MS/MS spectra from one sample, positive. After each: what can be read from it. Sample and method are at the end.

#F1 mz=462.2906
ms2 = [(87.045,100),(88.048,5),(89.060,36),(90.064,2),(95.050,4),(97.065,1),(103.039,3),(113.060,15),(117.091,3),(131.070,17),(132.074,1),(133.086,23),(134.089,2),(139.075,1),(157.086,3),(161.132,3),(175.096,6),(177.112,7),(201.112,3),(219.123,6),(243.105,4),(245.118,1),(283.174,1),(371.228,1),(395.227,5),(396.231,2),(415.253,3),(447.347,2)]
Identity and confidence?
C19H44NO11+; most likely C19H40O11 as [M+NH4]+. No structure assigned. Class: Organooxygen compounds. Retention time: 128 s.
Possible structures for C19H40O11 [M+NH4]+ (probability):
- 18% COC(O)COCCOCCOCCOCCOCCOCCOCCOCCO
- 5% OCCOCCOCCOCCOCCOCCOCCOCCOCCOCO
- 77% something else
Peak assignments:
- 87.045 C4H7O2+
- 89.060 C4H9O2+
- 95.050 C6H7O+
- 113.060 C6H9O2+
- 131.070 C6H11O3+
- 175.096 C8H15O4+
- 219.123 C10H19O5+
- 395.227 C18H35O9+ (CH9NO2 lost)

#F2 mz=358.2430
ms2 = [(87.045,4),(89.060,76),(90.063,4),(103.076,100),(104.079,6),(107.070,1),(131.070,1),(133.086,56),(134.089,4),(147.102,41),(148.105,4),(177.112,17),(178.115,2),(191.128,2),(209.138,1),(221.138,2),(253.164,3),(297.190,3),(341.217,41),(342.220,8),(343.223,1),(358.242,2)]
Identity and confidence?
[M+NH4]+ of C15H32O8, probably COCCOCCOCCOCCOCCOCCOCCO. Retention time: 128 s.
Possible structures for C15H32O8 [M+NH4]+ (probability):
- 76% COCCOCCOCCOCCOCCOCCOCCO
- 24% something else
Peak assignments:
- 87.045 C4H7O2+
- 89.060 C4H9O2+
- 103.076 C5H11O2+ (*CCOCCOC)
- 147.102 C7H15O3+ (*CCOCCOCCOC)
- 341.217 C15H33O8+ (NH3 lost)
- 358.242 C15H36NO8+ (precursor)

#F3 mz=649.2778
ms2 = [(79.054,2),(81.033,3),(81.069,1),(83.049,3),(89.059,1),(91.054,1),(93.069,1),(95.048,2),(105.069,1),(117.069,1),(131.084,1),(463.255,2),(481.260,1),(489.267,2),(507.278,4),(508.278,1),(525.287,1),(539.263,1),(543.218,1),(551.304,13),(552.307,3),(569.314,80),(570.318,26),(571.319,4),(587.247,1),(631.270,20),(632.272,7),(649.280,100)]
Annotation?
Tentative composition C24H51NaO16P+. Retention time: 129 s.
Possible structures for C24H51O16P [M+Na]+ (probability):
- 21% O=P(O)(O)OCCOCCOCCOCCOCCOCCOCCOCCOCCOCCOCCOCCO (in silico)
- 79% something else
Peak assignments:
- 507.278 C22H44NaO11+
- 551.304 C24H48NaO12+ (H3PO4 lost)
- 569.314 C24H50NaO13+ (HPO3 lost)
- 631.270 C24H49NaO15P+ (H2O lost)
- 649.280 C24H51NaO16P+ (precursor)

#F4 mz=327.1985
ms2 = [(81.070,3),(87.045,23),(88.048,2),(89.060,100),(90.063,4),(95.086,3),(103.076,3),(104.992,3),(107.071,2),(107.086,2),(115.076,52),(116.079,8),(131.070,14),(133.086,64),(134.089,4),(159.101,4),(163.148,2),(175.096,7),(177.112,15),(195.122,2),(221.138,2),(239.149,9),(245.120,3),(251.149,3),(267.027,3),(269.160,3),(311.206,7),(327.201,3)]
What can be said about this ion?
Tentative composition C18H31O3S+. Retention time: 129 s.
Peak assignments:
- 87.045 C4H7O2+
- 115.076 C6H11O2+
- 131.070 C6H11O3+
- 239.149 C14H23OS+ (C4H8O2 lost)
- 327.201 C18H31O3S+ (precursor)

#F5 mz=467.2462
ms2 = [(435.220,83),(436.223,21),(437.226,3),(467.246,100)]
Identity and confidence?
C19H40NaO11+; most likely C19H40O11 as [M+Na]+. No structure assigned. Another ion of the same compound would help confirm this. Retention time: 130 s.
Peak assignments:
- 435.220 C18H36NaO10+ (CH4O lost)
- 467.246 C19H40NaO11+ (precursor)

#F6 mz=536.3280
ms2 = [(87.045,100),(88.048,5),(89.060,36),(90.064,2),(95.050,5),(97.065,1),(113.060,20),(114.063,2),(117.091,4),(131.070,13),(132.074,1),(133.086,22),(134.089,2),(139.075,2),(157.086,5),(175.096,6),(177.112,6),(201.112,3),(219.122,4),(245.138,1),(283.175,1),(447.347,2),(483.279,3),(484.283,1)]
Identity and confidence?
C22H50NO13+; most likely C22H46O13 as [M+NH4]+. No structure assigned. Class: Organooxygen compounds. Retention time: 131 s.
Peak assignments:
- 87.045 C4H7O2+
- 89.060 C4H9O2+
- 95.050 C6H7O+
- 113.060 C6H9O2+
- 131.070 C6H11O3+
- 157.086 C8H13O3+
- 175.096 C8H15O4+

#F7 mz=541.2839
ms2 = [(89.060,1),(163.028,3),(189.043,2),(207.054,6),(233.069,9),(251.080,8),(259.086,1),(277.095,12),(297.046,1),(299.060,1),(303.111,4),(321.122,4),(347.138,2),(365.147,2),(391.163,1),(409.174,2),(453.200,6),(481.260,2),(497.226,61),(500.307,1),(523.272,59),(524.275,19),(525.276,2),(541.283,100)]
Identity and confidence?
C22H46NaO13+; most likely C22H46O13 as [M+Na]+. No structure assigned. Another ion of the same compound would help confirm this. Retention time: 132 s.
Peak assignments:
- 277.095 C11H17O8+
- 453.200 C17H34NaO12+ (C5H12O lost)
- 497.226 C19H38NaO13+ (C3H8 lost)
- 523.272 C22H44NaO12+ (H2O lost)
- 541.283 C22H46NaO13+ (precursor)

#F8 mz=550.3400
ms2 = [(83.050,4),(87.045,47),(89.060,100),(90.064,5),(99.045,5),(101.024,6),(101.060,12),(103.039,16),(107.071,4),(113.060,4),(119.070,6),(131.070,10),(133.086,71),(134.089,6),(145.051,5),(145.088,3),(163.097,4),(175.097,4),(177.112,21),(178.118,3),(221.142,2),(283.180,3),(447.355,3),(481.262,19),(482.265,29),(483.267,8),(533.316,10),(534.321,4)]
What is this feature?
C23H52NO13+; most likely C23H48O13 as [M+NH4]+. No structure assigned. A better scan would help confirm this. Retention time: 134 s.
Peak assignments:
- 87.045 C4H7O2+
- 89.060 C4H9O2+
- 99.045 C5H7O2+
- 101.024 C4H5O3+
- 101.060 C5H9O2+
- 103.039 C4H7O3+
- 113.060 C6H9O2+
- 119.070 C5H11O3+
- 131.070 C6H11O3+
- 145.051 C6H9O4+
- 163.097 C7H15O4+
- 175.097 C8H15O4+
- 533.316 C23H49O13+ (NH3 lost)

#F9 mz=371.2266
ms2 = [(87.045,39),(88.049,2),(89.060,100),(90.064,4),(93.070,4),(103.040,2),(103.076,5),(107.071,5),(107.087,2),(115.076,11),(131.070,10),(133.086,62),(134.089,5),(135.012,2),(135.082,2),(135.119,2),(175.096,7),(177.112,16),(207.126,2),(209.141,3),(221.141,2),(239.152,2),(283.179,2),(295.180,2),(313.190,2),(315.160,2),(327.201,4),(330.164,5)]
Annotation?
[M+H]+ of C16H34O9, probably Octaethylene glycol, OCCOCCOCCOCCOCCOCCOCCOCCO. Class: Organooxygen compounds. Retention time: 135 s.
Possible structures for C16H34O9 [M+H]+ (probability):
- 74% Octaethylene glycol, OCCOCCOCCOCCOCCOCCOCCOCCO
- 26% something else
Peak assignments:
- 87.045 C4H7O2+
- 89.060 C4H9O2+ (*CCOCCO)
- 93.070 C7H9+
- 103.076 C5H11O2+
- 107.071 C4H11O3+ (*OCCOCCO)
- 115.076 C6H11O2+
- 131.070 C6H11O3+
- 175.096 C8H15O4+

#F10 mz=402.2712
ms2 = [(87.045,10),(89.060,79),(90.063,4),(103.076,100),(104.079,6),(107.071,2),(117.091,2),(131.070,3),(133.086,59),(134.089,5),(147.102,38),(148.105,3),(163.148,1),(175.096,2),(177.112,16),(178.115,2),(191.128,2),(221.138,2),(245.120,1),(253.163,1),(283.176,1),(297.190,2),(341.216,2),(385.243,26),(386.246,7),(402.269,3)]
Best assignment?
[M+NH4]+ of C17H36O9, probably COCCOCCOCCOCCOCCOCCOCCOCCO. Class: Organooxygen compounds. Retention time: 136 s.
Possible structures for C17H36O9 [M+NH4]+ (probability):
- 77% COCCOCCOCCOCCOCCOCCOCCOCCO
- 23% something else
Peak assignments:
- 87.045 C4H7O2+
- 89.060 C4H9O2+
- 103.076 C5H11O2+ (*CCOCCOC)
- 147.102 C7H15O3+ (*CCOCCOCCOC)
- 385.243 C17H37O9+ (NH3 lost)
- 402.269 C17H40NO9+ (precursor)

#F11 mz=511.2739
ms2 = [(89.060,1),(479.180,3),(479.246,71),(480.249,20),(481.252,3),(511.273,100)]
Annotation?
C21H44NaO12+; most likely C21H44O12 as [M+Na]+. No structure assigned. Another ion of the same compound would help confirm this. Retention time: 136 s.
Peak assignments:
- 479.246 C20H40NaO11+ (CH4O lost)
- 511.273 C21H44NaO12+ (precursor)

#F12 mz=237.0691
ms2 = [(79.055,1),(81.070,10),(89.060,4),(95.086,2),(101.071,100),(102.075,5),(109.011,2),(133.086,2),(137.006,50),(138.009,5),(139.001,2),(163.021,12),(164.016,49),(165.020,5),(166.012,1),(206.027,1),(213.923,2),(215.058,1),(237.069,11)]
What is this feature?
C11H13N2O2S+; most likely C11H12N2O2S as [M+H]+. No structure assigned. Retention time: 137 s.
Peak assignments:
- 81.070 C6H9+
- 101.071 C4H9N2O+
- 137.006 C7H5OS+
- 163.021 C9H7OS+ (C2H6N2O lost)
- 164.016 C8H6NOS+ (C3H7NO lost)
- 237.069 C11H13N2O2S+ (precursor)

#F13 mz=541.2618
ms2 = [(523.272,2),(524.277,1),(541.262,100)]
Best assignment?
Ion formula C22H46KO12+; adduct and structure open. Another ion of the same compound would help confirm this. Retention time: 138 s.

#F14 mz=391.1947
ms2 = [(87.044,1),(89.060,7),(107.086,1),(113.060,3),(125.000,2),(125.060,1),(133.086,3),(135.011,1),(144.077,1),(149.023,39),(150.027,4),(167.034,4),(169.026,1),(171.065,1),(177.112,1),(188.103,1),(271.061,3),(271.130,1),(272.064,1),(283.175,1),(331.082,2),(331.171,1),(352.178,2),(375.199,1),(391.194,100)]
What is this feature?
Tentative composition C25H27O4+. A better scan would help confirm this. Retention time: 139 s.
Peak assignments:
- 113.060 C6H9O2+
- 149.023 C8H5O3+
- 167.034 C8H7O4+
- 391.194 C25H27O4+ (precursor)

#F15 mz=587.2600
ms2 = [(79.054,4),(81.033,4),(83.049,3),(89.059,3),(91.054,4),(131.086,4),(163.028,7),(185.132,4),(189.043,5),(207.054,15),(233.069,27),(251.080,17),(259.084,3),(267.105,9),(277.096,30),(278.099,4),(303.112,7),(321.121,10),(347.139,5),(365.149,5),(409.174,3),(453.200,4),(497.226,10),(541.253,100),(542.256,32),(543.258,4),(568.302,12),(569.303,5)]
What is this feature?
Tentative formulas, best first: C30H39N2O10+, score 0.28. Losses from the precursor: CH2O2 to 541.253. Retention time: 140 s.

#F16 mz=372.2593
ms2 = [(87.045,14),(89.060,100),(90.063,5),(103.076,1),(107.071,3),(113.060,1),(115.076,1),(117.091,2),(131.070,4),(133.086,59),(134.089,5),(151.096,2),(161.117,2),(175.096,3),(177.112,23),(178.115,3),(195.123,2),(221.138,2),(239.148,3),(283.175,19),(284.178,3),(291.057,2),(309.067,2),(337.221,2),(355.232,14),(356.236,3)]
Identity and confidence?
C16H38NO8+; most likely C16H34O8 as [M+NH4]+. No structure assigned. Class: Organooxygen compounds. Retention time: 140 s.
Possible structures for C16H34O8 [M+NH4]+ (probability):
- 30% CCOCCOCCOCCOCCOCCOCCOCCO
- 5% CCC(O)COCCOCCOCCOCCOCCOCCO
- 65% something else
Peak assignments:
- 87.045 C4H7O2+
- 89.060 C4H9O2+
- 131.070 C6H11O3+
- 283.175 C12H27O7+ (C4H11NO lost)
- 355.232 C16H35O8+ (NH3 lost)

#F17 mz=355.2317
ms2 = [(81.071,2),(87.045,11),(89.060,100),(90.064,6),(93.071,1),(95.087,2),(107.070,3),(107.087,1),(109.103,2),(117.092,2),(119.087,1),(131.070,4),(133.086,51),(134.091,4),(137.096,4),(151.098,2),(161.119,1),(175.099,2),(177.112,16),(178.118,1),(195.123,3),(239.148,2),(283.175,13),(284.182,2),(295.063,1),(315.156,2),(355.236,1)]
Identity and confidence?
Tentative composition C23H31O3+. Retention time: 140 s.
Peak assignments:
- 87.045 C4H7O2+

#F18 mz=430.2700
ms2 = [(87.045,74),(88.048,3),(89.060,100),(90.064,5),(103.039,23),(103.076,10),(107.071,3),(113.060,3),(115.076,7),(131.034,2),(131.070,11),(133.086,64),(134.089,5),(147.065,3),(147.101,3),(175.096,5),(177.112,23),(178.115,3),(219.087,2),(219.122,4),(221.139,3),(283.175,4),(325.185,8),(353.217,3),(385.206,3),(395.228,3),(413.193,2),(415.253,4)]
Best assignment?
Small ions: 89.060 C4H9O2+, 87.045 C4H7O2+. Often a marker: 89.060 (polyethylene glycol unit); isomers are possible. Retention time: 141 s.

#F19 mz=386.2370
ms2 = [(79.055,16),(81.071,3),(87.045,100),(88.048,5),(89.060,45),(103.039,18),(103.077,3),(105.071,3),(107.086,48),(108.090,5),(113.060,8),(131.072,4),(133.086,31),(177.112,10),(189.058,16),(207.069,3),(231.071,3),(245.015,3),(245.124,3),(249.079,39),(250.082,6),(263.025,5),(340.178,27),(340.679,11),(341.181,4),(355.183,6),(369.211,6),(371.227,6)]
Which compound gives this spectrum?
C16H36NO9+; most likely C16H32O9 as [M+NH4]+. No structure assigned. A better scan would help confirm this. Retention time: 141 s.
Peak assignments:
- 79.055 C6H7+
- 87.045 C4H7O2+
- 89.060 C4H9O2+
- 103.039 C4H7O3+
- 107.086 C8H11+
- 113.060 C6H9O2+
- 131.072 C6H11O3+
- 369.211 C16H33O9+ (NH3 lost)

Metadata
Organism or sample type: Homo sapiens
MS platform: Q Exactive
Preparation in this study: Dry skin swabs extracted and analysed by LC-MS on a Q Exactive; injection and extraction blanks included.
Sample: clinical group: post rupture; time: 6 days since placement; material: skin swab, left hip (dry swab)
Study: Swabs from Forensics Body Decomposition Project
Tags: Corpse, Swab, Decomposition
